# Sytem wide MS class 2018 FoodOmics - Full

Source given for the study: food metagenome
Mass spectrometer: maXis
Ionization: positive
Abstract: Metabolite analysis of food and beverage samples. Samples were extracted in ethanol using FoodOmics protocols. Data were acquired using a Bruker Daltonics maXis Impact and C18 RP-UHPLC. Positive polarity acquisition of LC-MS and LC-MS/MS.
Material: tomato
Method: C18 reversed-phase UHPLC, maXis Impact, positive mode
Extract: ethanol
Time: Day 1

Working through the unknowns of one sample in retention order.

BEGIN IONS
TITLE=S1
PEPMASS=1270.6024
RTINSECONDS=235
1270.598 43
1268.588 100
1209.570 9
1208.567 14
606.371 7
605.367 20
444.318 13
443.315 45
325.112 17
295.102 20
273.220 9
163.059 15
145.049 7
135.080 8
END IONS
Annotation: Best ion formula, uncertain: C58H96NO29+.

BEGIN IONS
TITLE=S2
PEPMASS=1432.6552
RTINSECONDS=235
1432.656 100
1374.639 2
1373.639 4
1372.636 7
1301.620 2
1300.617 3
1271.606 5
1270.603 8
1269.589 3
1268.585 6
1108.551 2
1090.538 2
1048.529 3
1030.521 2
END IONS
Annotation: Losses from the precursor: C2H4O2 to 1372.636, C6H10O5 to 1270.603, C12H20O10 to 1108.551.

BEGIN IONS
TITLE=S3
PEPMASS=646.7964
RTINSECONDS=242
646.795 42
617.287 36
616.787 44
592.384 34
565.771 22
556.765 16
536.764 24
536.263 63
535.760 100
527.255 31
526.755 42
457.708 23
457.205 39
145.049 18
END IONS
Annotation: Losses from the precursor: CH2O to 616.787. Small ions: 145.049 C6H9O4+.

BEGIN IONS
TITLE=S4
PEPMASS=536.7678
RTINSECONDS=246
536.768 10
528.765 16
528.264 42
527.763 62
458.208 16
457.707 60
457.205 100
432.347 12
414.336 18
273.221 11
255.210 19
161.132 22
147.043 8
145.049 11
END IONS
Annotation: Small ions: 161.132 C12H17+.

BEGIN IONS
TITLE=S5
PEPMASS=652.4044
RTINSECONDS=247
652.403 46 C35H58NO10+ precursor
650.388 66
632.378 14
593.385 27
592.383 65 C33H54NO8+ (loss of C2H4O2)
591.371 32
590.368 100 C33H52NO8+ (loss of C2H6O2)
574.372 17 C33H52NO7+ (loss of C2H6O3)
572.356 26 C33H50NO7+ (loss of C2H8O3)
545.347 11 C32H49O7+
543.332 17 C32H47O7+
435.273 12 C25H39O6+
255.210 20 C19H27+
253.194 19
END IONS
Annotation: Ion C35H58NO10+, likely [M+H]+ of C35H57NO10; structure open. A better scan would help confirm this. Confidence 0.80.
Ranked candidates for C35H57NO10 [M+H]+: CC(=O)OC1CC(CO)CNC12OC1CC3C4CCC5CC(OC6OC(CO)C(O)C(O)C6O)CCC5(C)C4CCC3(C)C1C2C (in silico): 0.15 | something else: 0.85

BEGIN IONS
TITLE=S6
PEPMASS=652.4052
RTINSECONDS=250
652.405 66 C35H58NO10+ precursor
635.398 7
634.395 15 C35H56NO9+ (loss of H2O)
594.390 7
593.388 42
592.384 100 C33H54NO8+ (loss of C2H4O2)
575.376 11
574.374 25 C33H52NO7+ (loss of C2H6O3)
546.350 7
545.347 18 C32H49O7+
435.274 13 C25H39O6+
256.214 5
255.211 21 C19H27+
161.132 4 C12H17+
END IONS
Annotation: Ion C35H58NO10+, likely [M+H]+ of C35H57NO10; structure open. Confidence 0.87.
Ranked candidates for C35H57NO10 [M+H]+: CC(=O)OC1CC(CO)CNC12OC1CC3C4CCC5CC(OC6OC(CO)C(O)C(O)C6O)CCC5(C)C4CCC3(C)C1C2C (in silico): 0.21 | something else: 0.79

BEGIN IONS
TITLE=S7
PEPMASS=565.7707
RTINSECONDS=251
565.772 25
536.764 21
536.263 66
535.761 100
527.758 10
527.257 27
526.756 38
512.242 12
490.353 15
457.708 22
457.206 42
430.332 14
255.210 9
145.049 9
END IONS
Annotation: Losses from the precursor: CH2O to 535.761.

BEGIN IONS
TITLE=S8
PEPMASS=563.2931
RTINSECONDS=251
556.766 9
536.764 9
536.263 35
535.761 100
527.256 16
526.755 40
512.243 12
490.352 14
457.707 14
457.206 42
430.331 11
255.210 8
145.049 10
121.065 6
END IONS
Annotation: Small ions: 145.049 C6H9O4+, 121.065 C8H9O+.

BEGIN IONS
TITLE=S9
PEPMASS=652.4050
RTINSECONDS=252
652.405 63 C35H58NO10+ precursor
635.397 6
634.394 15 C35H56NO9+ (loss of H2O)
594.390 7
593.388 43
592.384 100 C33H54NO8+ (loss of C2H4O2)
575.377 11
574.374 27 C33H52NO7+ (loss of C2H6O3)
546.350 7
545.347 19 C32H49O7+
435.274 16 C25H39O6+
256.214 5
255.211 27 C19H27+
161.132 5 C12H17+
END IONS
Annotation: Ion C35H58NO10+, likely [M+H]+ of C35H57NO10; structure open. Confidence 0.87.
Ranked candidates for C35H57NO10 [M+H]+: CC(=O)OC1CC(CO)CNC12OC1CC3C4CCC5CC(OC6OC(CO)C(O)C(O)C6O)CCC5(C)C4CCC3(C)C1C2C (in silico): 0.21 | something else: 0.79

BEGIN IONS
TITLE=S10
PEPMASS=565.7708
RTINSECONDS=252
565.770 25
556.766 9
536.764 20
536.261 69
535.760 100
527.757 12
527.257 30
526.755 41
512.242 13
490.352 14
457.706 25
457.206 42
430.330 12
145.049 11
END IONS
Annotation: Losses from the precursor: CH2O to 535.760.

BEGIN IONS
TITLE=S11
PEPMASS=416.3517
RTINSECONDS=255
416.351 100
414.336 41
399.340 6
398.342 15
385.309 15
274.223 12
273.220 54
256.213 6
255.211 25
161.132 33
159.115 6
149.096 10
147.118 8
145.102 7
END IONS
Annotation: [M+H]+ of C27H45NO2, probably Tomatidine, CC1CCC2(NC1)OC1CC3C4CCC5CC(O)CCC5(C)C4CCC3(C)C1C2C.

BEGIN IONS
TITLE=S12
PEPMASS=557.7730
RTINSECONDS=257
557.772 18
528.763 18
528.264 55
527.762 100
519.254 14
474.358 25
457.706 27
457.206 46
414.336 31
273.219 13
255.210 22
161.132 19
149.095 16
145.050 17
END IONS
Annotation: Losses from the precursor: CH2O to 527.762. Small ions: 161.132 C12H17+, 145.050 C6H9O4+.

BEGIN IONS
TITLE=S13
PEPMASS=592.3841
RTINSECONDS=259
592.388 10 C33H54NO8+ precursor
590.404 55
577.390 8
576.387 29
575.375 26
574.374 74 C33H52NO7+ (loss of H2O)
436.278 15
435.274 61 C25H39O6+
273.220 15
256.214 22
255.210 100 C19H27+
161.132 23 C12H17+
147.117 9 C11H15+
140.107 64 C8H14NO+
END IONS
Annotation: Ion C33H54NO8+, likely [M+H]+ of C33H53NO8; structure open. Class: Steroids and steroid derivatives. Confidence 0.90.

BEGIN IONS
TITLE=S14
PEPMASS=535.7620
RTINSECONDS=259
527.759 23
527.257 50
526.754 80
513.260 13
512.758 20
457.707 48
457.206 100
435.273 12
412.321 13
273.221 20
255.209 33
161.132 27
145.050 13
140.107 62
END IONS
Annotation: Small ions: 161.132 C12H17+, 145.050 C6H9O4+, 140.107 C8H14NO+.

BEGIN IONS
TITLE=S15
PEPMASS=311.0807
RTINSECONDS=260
311.079 17 C12H15N4O4S+ precursor
245.103 13 C12H13N4O2+ (loss of H2O2S)
230.080 6
218.023 10 C6H8N3O4S+ (*S(=O)(=O)Nc1cc(OC)nc(OC)n1)
173.057 8
157.079 5
156.077 100 C6H10N3O2+ (*Nc1cc(OC)nc(OC)n1)
156.011 41 C6H6NO2S+ (*S(=O)(=O)c1ccc(N)cc1)
155.068 9
154.060 12 C6H8N3O2+ (*Nc1cc(OC)nc(OC)n1)
141.053 4
127.051 4
108.044 41 C6H6NO+
92.050 11
END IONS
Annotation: [M+H]+ of C12H14N4O4S, probably Sulfadimethoxine, COc1cc(NS(=O)(=O)c2ccc(N)cc2)nc(OC)n1. Confidence 0.79.
Ranked candidates for C12H14N4O4S [M+H]+: Sulfadimethoxine, COc1cc(NS(=O)(=O)c2ccc(N)cc2)nc(OC)n1: 0.79 | sulphamoprine, COc1cc(OC)nc(NS(=O)(=O)c2ccc(N)cc2)n1: 0.09 | Sulfadoxine, COc1ncnc(NS(=O)(=O)c2ccc(N)cc2)c1OC: 0.05 | something else: 0.07

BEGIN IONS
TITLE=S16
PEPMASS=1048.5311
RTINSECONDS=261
1048.533 63 C50H82NO22+ precursor
1032.520 15
1031.524 39
1030.520 66 C50H80NO21+ (loss of H2O)
435.275 17 C25H39O6+
412.322 28 C27H42NO2+
325.113 17 C12H21O10+
295.104 24
273.221 40 C19H29O+
255.210 45 C19H27+
163.060 38 C6H11O5+
145.049 32 C6H9O4+
140.107 100 C8H14NO+
133.048 15
END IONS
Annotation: Ion C50H82NO22+, likely [M+H]+ of C50H81NO22; structure open. Class: Steroids and steroid derivatives. Confidence 0.82.

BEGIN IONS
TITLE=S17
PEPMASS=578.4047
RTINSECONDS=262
578.403 100 C33H56NO7+ precursor
576.389 14
575.374 5
561.397 3
560.392 10 C33H54NO6+ (loss of H2O)
435.277 6
415.320 3 C27H43O3+
273.221 4 C19H29O+
256.212 4
255.211 19 C19H27+
253.192 5
215.179 17 C16H23+
159.116 4 C12H15+
147.117 4 C11H15+
END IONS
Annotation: Best ion formula, uncertain: C33H56NO7+. Confidence 0.53.
Ranked candidates for C33H55NO7 [M+H]+: CC1CCC2(NC1)OC1CC3C4CCC5CC(OC6OC(CO)C(O)C(O)C6O)CCC5(C)C4CCC3(C)C1C2C: 0.10 | Capsicastrine, CC1CCC(C(C)C2C(O)CC3C4CC=C5CC(OC6OC(CO)C(O)C(O)C6O)CCC5(C)C4CCC32C)NC1: 0.03 | something else: 0.87

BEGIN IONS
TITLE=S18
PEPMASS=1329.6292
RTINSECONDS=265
580.392 13
579.389 37
577.373 11
418.339 28
417.336 100 C27H45O3+
416.323 13
415.320 47 C27H43O3+
399.325 15 C27H43O2+
397.310 8 C27H41O2+
325.113 14 C12H21O10+
295.102 22 C11H19O9+
163.060 22 C6H11O5+
145.049 12 C6H9O4+
133.049 8 C5H9O4+
END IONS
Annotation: Best ion formula, uncertain: C61H101O31+. Confidence 0.53.

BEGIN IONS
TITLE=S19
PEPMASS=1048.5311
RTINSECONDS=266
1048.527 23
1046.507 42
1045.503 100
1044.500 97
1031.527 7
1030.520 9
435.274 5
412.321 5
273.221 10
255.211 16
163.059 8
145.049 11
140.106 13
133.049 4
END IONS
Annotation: The ion is C50H82NO22+. A better scan would help confirm this.

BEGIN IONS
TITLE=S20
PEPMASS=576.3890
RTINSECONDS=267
576.389 100 C33H54NO7+ precursor
560.389 1
559.380 3
558.377 8 C33H52NO6+ (loss of H2O)
543.271 2
271.206 2 C19H27O+
255.210 2 C19H27+
254.198 3
253.194 10 C19H25+
161.133 1 C12H17+
159.116 1 C12H15+
157.101 3 C12H13+
147.116 2 C11H15+
114.091 2 C6H12NO+
END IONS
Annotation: Tentatively 3beta-{O-glucopyranosyloxy}-22alphaN-spirosol-5-ene, CC1CCC2(NC1)OC1CC3C4CC=C5CC(OC6OC(CO)C(O)C(O)C6O)CCC5(C)C4CCC3(C)C1C2C or a related isomer (C33H53NO7, [M+H]+). Class: Steroids and steroid derivatives. Confidence 0.55.
Ranked candidates for C33H53NO7 [M+H]+: 3beta-{O-glucopyranosyloxy}-22alphaN-spirosol-5-ene, CC1CCC2(NC1)OC1CC3C4CC=C5CC(OC6OC(CO)C(O)C(O)C6O)CCC5(C)C4CCC3(C)C1C2C: 0.55 | something else: 0.45

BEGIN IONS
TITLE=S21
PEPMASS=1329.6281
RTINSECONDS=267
580.391 14
579.388 36
577.373 6
418.339 29
417.336 100 C27H45O3+
416.323 6
415.320 16 C27H43O3+
399.326 14 C27H43O2+
397.310 6 C27H41O2+
325.112 14 C12H21O10+
295.101 19 C11H19O9+
163.060 17 C6H11O5+
145.049 11 C6H9O4+
133.049 6 C5H9O4+
END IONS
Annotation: Best ion formula, uncertain: C61H101O31+. Confidence 0.53.

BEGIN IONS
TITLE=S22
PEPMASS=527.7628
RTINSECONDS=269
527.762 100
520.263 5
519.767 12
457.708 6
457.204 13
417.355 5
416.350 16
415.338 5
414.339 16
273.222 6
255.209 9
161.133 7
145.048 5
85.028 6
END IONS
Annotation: Small ions: 85.028 C4H5O2+.

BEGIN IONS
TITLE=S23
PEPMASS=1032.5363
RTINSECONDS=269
1032.534 100 C50H82NO21+ precursor
742.443 8
741.440 29 C39H65O13+
740.428 5
739.423 14 C39H63O13+
417.335 26 C27H45O3+
416.348 7
416.326 6
415.322 22 C27H43O3+
399.324 12 C27H43O2+
397.308 15 C27H41O2+
169.122 6 C10H17O2+
163.061 7 C6H11O5+
145.050 8
END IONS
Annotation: Tentatively Dehydrotomatine, CC1CCC2(NC1)OC1CC3C4CC=C5CC(OC6OC(CO)C(OC7OC(CO)C(O)C(OC8OCC(O)C(O)C8O)C7OC7OC(CO)C(O)C(O)C7O)C(O)C6O)CCC5(C)C4CCC3(C)C1C2C or a related isomer (C50H81NO21, [M+H]+). Confidence 0.57.

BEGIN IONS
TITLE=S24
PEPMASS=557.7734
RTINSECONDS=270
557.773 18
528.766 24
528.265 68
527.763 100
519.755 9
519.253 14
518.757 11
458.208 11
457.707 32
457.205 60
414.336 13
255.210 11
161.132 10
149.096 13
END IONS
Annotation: Losses from the precursor: CH2O to 527.763. Small ions: 161.132 C12H17+, 149.096 C10H13O+.

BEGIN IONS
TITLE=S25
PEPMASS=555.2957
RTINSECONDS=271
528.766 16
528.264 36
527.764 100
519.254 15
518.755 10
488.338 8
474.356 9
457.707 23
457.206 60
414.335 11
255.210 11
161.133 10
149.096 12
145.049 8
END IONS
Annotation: Small ions: 161.133 C12H17+, 149.096 C10H13O+.

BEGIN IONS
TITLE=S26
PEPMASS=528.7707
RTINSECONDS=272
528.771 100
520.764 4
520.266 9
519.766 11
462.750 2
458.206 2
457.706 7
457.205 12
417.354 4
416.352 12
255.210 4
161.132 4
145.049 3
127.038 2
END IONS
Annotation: Small ions: 161.132 C12H17+.

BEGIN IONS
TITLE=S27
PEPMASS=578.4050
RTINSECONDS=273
578.405 100 C33H56NO7+ precursor
576.389 4
561.396 4
560.393 10 C33H54NO6+ (loss of H2O)
436.275 2
435.276 5
273.223 2
256.214 4
255.210 17 C19H27+
173.132 1 C13H17+
161.132 7 C12H17+
147.116 3 C11H15+
145.102 1 C11H13+
114.092 2 C6H12NO+
END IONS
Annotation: Likely CC1CCC2(NC1)OC1CC3C4CCC5CC(OC6OC(CO)C(O)C(O)C6O)CCC5(C)C4CCC3(C)C1C2C or a close isomer (C33H55NO7, [M+H]+). Class: Steroids and steroid derivatives. Confidence 0.71.
Ranked candidates for C33H55NO7 [M+H]+: CC1CCC2(NC1)OC1CC3C4CCC5CC(OC6OC(CO)C(O)C(O)C6O)CCC5(C)C4CCC3(C)C1C2C: 0.71 | something else: 0.29

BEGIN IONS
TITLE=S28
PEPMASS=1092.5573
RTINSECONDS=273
1092.557 100 C52H86NO23+ precursor
1035.544 3
1034.543 15
1033.539 48
1032.536 85 C50H82NO21+ (loss of C2H4O2)
1003.512 3
414.336 3
325.112 3
295.103 4 C11H19O9+
273.221 7 C19H29O+
255.210 7 C19H27+
163.060 8 C6H11O5+
149.095 6 C10H13O+
145.050 5 C6H9O4+
END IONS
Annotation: Best ion formula, uncertain: C52H86NO23+. Confidence 0.53.
Ranked candidates for C52H85NO23 [M+H]+: CC(=O)OC1CC(C)CNC12OC1CC3C4CCC5CC(OC6OC(CO)C(OC7OC(CO)C(O)C(OC8OCC(O)C(O)C8O)C7OC7OC(CO)C(O)C(O)C7O)C(O)C6O)CCC5(C)C4CCC3(C)C1C2C: 0.40 | something else: 0.60

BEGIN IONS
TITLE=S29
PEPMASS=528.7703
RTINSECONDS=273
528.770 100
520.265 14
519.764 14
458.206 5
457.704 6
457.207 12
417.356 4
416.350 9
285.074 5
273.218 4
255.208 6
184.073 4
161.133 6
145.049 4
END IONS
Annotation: Small ions: 161.133 C12H17+, 145.049 C6H9O4+.
